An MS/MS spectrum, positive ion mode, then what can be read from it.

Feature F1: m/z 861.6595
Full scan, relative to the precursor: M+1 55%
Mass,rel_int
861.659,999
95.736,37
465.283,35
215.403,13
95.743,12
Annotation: The ion is C53H90NaO7+. Another ion of the same compound would help confirm this. RT 7.9 min. Collision energy 30.

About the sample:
Organism: Arabidopsis thaliana
Acquired on: Thermo Q Exactive HF hybrid Orbitrap
Material: plant tissue
Method: lipidomics, CSH C18, positive mode
Study: Arabidopsis Nit1 knockout metabolomics
Accession: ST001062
